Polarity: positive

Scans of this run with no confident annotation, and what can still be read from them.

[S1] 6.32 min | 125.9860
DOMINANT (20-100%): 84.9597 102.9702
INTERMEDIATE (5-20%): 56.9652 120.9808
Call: Probably not a sample metabolite as such: calcium adduct ion, CaC3H4NO2+. Estimated probability 0.65.

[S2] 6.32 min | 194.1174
DOMINANT (20-100%): 135.0439 [C8H7O2+ (C3H9N lost)] 194.1174 [precursor]
INTERMEDIATE (5-20%): 58.0655 [C3H8N+]
MINOR (0-5%): 107.0490 [C7H7O+ (C4H9NO lost)] 136.0475
Call: Tentatively (4-carboxyphenyl)methyl-trimethylazanium, C[N+](C)(C)Cc1ccc(C(=O)O)cc1 (C11H16NO2, [M]+). Estimated probability 0.58.
Candidates for C11H16NO2 [M]+, with the chance of each: (4-carboxyphenyl)methyl-trimethylazanium, C[N+](C)(C)Cc1ccc(C(=O)O)cc1, p=0.58; (3-carboxyphenyl)methyl-trimethylazanium, C[N+](C)(C)Cc1cccc(C(=O)O)c1, p=0.06; not listed, p=0.36

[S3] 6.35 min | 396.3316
DOMINANT (20-100%): 71.0858 [C5H11+] 85.1012 [C6H13+] 89.0597 [C4H9O2+] 133.0858 [C6H13O3+]
INTERMEDIATE (5-20%): 57.0703 [C4H9+] 177.1120 [C8H17O4+] 229.2161 239.1488 [C10H23O6+] 379.3054 [C20H43O6+ (NH3 lost)]
MINOR (0-5%): 73.0650 [C4H9O+]
Call: Tentatively 2-[2-[2-[2-(2-decoxyethoxy)ethoxy]ethoxy]ethoxy]ethanol, CCCCCCCCCCOCCOCCOCCOCCOCCO or a related isomer (C20H42O6, [M+NH4]+). Likely class: Organooxygen compounds. Estimated probability 0.53.
Candidates for C20H42O6 [M+NH4]+, with the chance of each: 2-[2-[2-[2-(2-decoxyethoxy)ethoxy]ethoxy]ethoxy]ethanol, CCCCCCCCCCOCCOCCOCCOCCOCCO, p=0.53; CCCCC(C)CCCCOCCOCCOCCOCCOCCO, p=0.06; CCCCCCC(C)CCOCCOCCOCCOCCOCCO, p=0.05; CC(C)CCCCCCCOCCOCCOCCOCCOCCO, p=0.04; CCCCCC(C)CCCOCCOCCOCCOCCOCCO, p=0.04; not listed, p=0.28

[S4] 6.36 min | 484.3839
DOMINANT (20-100%): 71.0858 [C5H11+] 85.1012 [C6H13+] 89.0597 [C4H9O2+] 133.0858 [C6H13O3+]
INTERMEDIATE (5-20%): 57.0703 [C4H9+] 73.0650 [C4H9O+] 177.1120 [C8H17O4+] 229.2161 [C14H29O2+] 327.2010 [C14H31O8+] 467.3578 [C24H51O8+ (NH3 lost)]
MINOR (0-5%): 117.0910 [C6H13O2+] 273.2426
Call: Tentatively CCCCCCCCCCOCCOCCOCCOCCOCCOCCOCCO or a related isomer (C24H50O8, [M+NH4]+). Likely class: Organooxygen compounds. Estimated probability 0.68.
Candidates for C24H50O8 [M+NH4]+, with the chance of each: CCCCCCCCCCOCCOCCOCCOCCOCCOCCOCCO, p=0.68; not listed, p=0.32

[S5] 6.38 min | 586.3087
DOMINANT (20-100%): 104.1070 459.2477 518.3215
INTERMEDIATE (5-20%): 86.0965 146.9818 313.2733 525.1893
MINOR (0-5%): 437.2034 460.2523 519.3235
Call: By mass alone: 104.1070 C5H14NO+, 86.0965 C5H12N+. No formula scored well. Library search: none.

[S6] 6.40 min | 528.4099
DOMINANT (20-100%): 104.1069
INTERMEDIATE (5-20%): 86.0965 89.0598 [C4H9O2+] 133.0861 [C6H13O3+] 184.0733
MINOR (0-5%): 71.0857 [C5H11+] 105.1101
Call: Composition C26H58NO9+; not identified further. Likely class: Organooxygen compounds. A better scan would help confirm this. Estimated probability 0.95.

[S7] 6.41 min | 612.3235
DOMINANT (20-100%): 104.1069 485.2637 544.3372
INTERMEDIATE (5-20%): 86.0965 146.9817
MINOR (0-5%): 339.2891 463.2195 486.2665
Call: By mass alone: 104.1069 C5H14NO+, 86.0965 C5H12N+. No formula scored well. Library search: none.

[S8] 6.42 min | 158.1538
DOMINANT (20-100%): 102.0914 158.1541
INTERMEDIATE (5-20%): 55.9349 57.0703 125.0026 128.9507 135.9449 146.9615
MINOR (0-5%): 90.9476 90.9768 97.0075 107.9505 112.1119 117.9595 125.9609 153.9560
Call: C9H20NO+; most likely C9H19NO as [M+H]+. No structure assigned.
